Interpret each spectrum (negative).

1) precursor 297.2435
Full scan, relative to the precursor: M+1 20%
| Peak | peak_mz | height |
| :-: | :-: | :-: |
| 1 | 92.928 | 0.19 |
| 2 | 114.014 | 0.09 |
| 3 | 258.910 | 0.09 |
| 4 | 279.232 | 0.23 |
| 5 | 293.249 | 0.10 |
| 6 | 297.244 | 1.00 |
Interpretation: The ion is C18H33O3-. Retention time: 0.5 min. Energy setting: 30.

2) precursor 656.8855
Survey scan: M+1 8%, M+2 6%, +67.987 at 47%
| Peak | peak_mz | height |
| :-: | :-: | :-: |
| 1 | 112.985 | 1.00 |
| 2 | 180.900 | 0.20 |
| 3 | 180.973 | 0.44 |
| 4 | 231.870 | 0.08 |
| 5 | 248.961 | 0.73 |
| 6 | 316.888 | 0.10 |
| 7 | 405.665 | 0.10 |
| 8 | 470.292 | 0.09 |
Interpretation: Likely inorganic or metal-containing ion. Retention time: 0.5 min. Energy setting: 30.

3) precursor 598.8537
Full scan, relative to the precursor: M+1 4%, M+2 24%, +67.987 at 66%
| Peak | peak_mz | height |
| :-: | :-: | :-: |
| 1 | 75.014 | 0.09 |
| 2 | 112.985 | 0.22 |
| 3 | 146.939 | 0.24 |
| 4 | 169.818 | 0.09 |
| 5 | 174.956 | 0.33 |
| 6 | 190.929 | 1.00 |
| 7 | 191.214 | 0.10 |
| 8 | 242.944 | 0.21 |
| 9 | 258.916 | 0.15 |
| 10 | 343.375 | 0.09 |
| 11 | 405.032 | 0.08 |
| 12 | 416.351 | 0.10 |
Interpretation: Likely inorganic or metal-containing ion. Retention time: 0.5 min. Energy setting: 30.

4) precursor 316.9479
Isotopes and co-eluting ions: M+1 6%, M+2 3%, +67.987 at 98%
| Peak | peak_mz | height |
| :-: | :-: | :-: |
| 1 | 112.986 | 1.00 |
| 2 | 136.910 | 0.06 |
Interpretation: Likely inorganic or metal-containing ion. Retention time: 0.5 min. Energy setting: 30.

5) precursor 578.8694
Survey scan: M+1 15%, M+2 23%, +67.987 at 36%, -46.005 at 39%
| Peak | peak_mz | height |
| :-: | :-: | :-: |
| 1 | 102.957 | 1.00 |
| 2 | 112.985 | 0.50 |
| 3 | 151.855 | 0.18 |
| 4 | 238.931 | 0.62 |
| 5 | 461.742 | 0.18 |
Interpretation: Likely inorganic or metal-containing ion. Retention time: 0.5 min. Energy setting: 30.

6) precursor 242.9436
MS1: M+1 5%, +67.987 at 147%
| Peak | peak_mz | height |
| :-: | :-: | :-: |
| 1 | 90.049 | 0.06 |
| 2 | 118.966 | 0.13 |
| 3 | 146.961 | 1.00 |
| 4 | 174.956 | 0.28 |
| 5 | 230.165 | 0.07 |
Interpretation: Likely inorganic or metal-containing ion. A better scan would help confirm this. Retention time: 0.5 min. Energy setting: 30.

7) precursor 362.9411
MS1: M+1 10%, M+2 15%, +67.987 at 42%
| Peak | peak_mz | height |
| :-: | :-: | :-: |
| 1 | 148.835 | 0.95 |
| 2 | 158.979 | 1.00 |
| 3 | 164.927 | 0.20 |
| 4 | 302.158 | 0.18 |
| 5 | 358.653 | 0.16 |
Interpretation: Likely inorganic or metal-containing ion. Retention time: 0.5 min. Energy setting: 30.

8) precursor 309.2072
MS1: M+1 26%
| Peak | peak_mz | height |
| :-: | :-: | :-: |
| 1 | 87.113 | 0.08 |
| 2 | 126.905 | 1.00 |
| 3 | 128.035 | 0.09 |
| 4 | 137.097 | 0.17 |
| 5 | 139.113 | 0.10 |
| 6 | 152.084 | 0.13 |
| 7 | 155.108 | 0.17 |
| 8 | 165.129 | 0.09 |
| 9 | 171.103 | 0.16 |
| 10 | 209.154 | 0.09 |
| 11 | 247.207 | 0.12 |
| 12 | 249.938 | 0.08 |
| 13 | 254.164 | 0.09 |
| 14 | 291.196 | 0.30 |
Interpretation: The ion is C18H29O4-. Retention time: 0.5 min. Energy setting: 30.
Peaks: 291.196 = C18H27O3- loss of H2O; 247.207 = C17H27O- loss of CH2O3; 209.154 = C13H21O2-; 171.103 = C9H15O3-; 165.129 = C11H17O-; 155.108 = C9H15O2-; 152.084 = C9H12O2-•; 139.113 = C9H15O-; 137.097 = C9H13O-

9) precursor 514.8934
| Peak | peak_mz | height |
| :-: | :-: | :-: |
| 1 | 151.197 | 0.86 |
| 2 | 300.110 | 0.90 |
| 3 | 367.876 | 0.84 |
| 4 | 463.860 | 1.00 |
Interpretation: Likely inorganic or metal-containing ion. A better scan would help confirm this. The spectrum may be mixed. Retention time: 0.5 min. Energy setting: 30.

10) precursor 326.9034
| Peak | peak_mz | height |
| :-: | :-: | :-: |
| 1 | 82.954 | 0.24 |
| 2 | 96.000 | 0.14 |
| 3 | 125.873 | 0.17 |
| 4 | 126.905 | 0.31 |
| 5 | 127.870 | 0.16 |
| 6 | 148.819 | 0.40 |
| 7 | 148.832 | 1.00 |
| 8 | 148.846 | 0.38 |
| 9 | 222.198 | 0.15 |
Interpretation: Likely inorganic or metal-containing ion. A better scan would help confirm this. The spectrum may be mixed. Retention time: 0.5 min. Energy setting: 30.

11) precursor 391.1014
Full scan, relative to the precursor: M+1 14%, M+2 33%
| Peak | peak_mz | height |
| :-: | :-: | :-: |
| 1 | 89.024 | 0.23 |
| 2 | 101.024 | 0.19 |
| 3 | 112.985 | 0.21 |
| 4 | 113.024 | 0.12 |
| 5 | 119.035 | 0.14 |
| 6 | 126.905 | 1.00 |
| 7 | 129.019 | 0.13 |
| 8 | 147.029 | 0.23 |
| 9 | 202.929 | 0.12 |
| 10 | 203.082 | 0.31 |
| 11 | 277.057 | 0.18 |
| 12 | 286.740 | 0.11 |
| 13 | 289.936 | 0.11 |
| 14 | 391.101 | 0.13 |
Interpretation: Unknown. Retention time: 0.6 min. Energy setting: 30.

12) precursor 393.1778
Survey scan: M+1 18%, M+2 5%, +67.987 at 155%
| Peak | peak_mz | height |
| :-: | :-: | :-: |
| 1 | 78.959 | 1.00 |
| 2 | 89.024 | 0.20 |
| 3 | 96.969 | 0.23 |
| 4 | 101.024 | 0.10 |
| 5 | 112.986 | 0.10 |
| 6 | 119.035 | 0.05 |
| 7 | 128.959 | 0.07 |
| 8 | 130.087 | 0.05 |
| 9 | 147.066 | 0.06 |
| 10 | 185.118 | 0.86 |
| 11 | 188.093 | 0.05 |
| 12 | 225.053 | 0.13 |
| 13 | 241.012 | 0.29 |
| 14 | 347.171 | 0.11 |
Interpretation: Ion formula probably C17H29O10-. Some main peaks are unassigned, so the spectrum may be mixed. Retention time: 0.7 min. Energy setting: 30.

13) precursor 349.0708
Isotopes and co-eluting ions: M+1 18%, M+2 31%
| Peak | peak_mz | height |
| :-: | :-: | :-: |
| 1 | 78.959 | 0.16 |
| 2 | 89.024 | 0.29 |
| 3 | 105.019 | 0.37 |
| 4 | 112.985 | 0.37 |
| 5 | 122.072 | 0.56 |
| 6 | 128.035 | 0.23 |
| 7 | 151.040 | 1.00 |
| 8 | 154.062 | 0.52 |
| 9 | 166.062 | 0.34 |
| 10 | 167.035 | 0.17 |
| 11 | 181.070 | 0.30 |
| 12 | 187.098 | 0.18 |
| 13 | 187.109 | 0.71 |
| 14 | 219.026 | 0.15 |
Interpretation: Ion formula probably C14H18ClO8-. A better scan would help confirm this. Retention time: 0.7 min. Energy setting: 30.

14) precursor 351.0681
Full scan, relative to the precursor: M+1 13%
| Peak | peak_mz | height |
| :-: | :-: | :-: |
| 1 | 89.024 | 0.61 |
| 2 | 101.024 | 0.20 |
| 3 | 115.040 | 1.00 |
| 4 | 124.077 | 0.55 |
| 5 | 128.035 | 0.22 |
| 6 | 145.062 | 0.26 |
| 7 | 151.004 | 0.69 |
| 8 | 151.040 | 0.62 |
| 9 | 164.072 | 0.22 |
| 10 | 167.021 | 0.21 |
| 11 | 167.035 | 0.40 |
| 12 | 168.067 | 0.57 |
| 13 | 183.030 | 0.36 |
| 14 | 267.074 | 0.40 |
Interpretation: Unassigned. Retention time: 0.7 min. Energy setting: 30.

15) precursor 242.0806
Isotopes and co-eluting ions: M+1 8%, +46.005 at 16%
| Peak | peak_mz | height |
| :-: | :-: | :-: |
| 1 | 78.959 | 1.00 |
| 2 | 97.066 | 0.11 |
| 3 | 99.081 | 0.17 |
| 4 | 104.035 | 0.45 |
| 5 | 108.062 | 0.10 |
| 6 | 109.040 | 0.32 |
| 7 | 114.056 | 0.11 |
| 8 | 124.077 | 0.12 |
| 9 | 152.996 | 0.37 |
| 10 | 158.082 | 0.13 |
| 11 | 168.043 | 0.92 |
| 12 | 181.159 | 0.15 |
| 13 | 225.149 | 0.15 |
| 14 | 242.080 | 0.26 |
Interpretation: Ion formula probably C7H17NO6P-. Retention time: 0.8 min. Energy setting: 30.
Peaks: 242.080 = C7H17NO6P- (precursor); 168.043 = C4H11NO4P- loss of C3H6O2; 158.082 = C7H12NO3- loss of H5O3P; 152.996 = C3H6O5P- loss of C4H11NO; 124.077 = C7H10NO-; 114.056 = C5H8NO2-; 104.035 = C3H6NO3-; 99.081 = C6H11O-; 97.066 = C6H9O-; 78.959 = O3P-

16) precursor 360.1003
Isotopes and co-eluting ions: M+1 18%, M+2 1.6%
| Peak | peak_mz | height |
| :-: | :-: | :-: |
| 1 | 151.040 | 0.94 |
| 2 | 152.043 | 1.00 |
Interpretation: The ion is C15H19O10-. What was isolated is the M+1 isotope of that ion. Retention time: 0.8 min. Energy setting: 30.

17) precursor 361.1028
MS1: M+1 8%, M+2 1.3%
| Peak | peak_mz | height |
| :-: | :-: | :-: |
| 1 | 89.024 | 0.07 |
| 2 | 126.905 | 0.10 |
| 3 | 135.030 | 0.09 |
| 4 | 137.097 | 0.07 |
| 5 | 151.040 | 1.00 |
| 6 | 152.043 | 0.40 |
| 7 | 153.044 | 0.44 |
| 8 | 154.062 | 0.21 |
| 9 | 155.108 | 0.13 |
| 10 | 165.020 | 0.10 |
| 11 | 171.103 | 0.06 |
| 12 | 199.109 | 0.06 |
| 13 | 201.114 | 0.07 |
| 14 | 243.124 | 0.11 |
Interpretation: Unassigned. Retention time: 0.8 min. Energy setting: 30.

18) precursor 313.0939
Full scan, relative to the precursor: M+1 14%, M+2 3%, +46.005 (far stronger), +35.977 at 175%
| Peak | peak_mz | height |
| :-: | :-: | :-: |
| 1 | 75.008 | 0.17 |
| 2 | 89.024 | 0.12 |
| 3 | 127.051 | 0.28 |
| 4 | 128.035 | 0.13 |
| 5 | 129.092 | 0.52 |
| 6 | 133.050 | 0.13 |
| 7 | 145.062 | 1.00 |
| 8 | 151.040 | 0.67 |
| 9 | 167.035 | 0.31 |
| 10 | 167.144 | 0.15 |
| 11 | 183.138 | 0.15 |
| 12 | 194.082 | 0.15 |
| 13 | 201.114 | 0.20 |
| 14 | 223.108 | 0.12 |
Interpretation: The ion is C14H17O8-. This ion alone may not settle the call. Retention time: 0.8 min. Energy setting: 30.

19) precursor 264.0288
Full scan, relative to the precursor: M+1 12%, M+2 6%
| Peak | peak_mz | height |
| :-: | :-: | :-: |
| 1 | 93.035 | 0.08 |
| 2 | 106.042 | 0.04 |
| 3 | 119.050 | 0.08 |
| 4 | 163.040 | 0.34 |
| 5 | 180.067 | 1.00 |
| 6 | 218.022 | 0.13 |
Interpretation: Losses from the precursor: CH2O2 to 218.022. Ranked ion formulas (unconfirmed): C9H11ClNO6- (76% of fragment height). Retention time: 0.8 min. Energy setting: 30.

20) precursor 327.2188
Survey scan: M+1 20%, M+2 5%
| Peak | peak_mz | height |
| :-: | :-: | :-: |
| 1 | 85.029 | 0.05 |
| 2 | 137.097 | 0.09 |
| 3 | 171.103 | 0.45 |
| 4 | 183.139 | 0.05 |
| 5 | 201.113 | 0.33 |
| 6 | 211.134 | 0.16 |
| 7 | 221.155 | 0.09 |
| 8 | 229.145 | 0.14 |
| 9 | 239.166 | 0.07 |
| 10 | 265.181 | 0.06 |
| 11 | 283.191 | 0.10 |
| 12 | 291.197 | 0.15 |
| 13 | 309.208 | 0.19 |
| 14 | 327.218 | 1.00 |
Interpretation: Tentatively the lipid FA 18:2;O3 (C18H32O5, [M-H]-). Retention time: 0.8 min. Energy setting: 30.
Peaks: 327.218 = C18H31O5- (precursor); 309.208 = C18H29O4- loss of H2O; 291.197 = C18H27O3- loss of 2 H2O; 283.191 = C16H27O4- loss of C2H4O; 265.181 = C16H25O3- loss of C2H6O2; 239.166 = C14H23O3- loss of C4H8O2; 229.145 = C12H21O4- loss of C6H10O; 221.155 = C14H21O2-; 211.134 = C12H19O3-; 201.113 = C10H17O4-; 183.139 = C11H19O2-; 171.103 = C9H15O3-; 137.097 = C9H13O-; 85.029 = C4H5O2-

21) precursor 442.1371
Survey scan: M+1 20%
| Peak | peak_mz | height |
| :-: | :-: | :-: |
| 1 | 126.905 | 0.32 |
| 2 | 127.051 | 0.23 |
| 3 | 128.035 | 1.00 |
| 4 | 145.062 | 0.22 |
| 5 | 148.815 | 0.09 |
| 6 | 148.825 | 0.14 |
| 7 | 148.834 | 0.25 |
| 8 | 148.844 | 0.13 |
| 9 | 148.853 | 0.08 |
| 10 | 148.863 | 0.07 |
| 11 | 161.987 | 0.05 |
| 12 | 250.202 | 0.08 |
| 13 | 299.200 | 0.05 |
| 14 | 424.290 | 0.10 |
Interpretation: No annotation. Retention time: 0.8 min. Energy setting: 30.

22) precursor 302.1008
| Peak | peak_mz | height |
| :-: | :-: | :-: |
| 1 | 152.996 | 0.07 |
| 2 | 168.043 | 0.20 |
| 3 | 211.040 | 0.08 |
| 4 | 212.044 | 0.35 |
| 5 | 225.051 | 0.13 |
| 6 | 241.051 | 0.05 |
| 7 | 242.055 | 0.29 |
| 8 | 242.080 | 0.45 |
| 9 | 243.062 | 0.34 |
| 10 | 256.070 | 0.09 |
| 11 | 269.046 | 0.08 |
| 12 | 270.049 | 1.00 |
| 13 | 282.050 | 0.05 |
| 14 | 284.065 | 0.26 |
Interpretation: Ion formula probably C9H21NO8P-. The spectrum may be mixed. Retention time: 0.8 min. Energy setting: 30.

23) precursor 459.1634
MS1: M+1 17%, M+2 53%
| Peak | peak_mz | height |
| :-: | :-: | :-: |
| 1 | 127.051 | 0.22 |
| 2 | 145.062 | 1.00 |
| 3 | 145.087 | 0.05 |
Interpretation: Ranked ion formulas (unconfirmed): C19H27N2O11- (77% of fragment height). Retention time: 0.8 min. Energy setting: 30.

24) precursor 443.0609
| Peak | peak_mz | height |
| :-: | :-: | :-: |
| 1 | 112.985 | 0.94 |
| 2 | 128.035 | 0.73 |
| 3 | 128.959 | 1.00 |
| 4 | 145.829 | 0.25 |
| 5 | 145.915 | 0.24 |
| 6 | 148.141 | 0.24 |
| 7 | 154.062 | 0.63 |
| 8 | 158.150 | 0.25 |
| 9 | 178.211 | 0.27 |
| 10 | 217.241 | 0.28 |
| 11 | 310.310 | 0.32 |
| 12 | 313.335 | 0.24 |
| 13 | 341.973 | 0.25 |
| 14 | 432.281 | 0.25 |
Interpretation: Unassigned. The spectrum may be mixed. Retention time: 0.8 min. Energy setting: 30.

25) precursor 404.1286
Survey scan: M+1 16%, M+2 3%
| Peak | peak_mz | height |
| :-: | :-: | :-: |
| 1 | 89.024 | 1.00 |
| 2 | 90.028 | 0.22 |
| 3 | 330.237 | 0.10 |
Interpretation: The ion is C17H23O11-. What was isolated is the M+1 isotope of that ion. Retention time: 0.8 min. Energy setting: 30.

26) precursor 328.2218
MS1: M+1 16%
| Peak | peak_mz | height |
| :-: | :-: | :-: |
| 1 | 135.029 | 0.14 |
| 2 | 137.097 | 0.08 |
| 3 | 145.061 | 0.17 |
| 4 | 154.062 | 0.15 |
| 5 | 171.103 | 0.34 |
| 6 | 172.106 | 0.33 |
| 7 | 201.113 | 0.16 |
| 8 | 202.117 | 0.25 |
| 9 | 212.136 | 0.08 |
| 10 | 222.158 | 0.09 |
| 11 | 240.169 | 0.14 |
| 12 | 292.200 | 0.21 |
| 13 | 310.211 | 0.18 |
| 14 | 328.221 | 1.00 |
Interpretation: The ion is C18H31O5-. What was isolated is the M+1 isotope of that ion. Retention time: 0.8 min. Energy setting: 30.

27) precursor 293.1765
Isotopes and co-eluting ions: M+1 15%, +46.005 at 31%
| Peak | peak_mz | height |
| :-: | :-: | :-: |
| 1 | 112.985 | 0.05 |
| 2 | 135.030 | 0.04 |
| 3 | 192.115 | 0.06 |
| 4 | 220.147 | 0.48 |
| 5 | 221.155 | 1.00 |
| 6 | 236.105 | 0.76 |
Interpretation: Ranked ion formulas (unconfirmed): C17H25O4- (67% of fragment height). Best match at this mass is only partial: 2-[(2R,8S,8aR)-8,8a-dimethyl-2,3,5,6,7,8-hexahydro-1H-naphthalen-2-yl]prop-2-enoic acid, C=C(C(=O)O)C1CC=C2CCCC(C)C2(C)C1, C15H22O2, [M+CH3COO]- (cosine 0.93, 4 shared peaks). Retention time: 0.8 min. Energy setting: 30.

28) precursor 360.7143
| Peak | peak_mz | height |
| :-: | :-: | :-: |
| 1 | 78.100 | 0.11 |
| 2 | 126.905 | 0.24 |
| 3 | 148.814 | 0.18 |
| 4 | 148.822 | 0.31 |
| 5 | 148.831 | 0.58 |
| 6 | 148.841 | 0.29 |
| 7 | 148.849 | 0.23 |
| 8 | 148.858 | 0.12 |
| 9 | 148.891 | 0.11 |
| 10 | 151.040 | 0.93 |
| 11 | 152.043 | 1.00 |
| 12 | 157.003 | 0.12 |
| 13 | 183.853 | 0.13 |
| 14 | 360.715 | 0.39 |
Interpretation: Likely inorganic or metal-containing ion. The spectrum may be mixed. Retention time: 0.8 min. Energy setting: 30.

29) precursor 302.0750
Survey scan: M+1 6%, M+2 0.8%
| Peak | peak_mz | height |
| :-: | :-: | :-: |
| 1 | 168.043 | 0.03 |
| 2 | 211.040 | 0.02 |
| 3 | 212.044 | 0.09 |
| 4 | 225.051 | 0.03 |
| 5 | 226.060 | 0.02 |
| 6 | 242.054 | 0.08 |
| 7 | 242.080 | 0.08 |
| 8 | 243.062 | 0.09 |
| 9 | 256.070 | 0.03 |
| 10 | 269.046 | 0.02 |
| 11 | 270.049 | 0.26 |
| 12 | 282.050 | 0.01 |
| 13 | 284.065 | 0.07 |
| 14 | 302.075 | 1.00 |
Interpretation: The ion is C16H13O6-. What was isolated is the M+1 isotope of that ion. Retention time: 0.9 min. Energy setting: 30.

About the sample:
Organism: Helicoverpa armigera
MS platform: Thermo Fusion Tribrid Orbitrap
Material: whole larvae
Method: negative mode
Medium: artificial diet
Treatment: artificial diet (control)
Time: mid response (12-24 h)
This injection: sample source: Mid
Study: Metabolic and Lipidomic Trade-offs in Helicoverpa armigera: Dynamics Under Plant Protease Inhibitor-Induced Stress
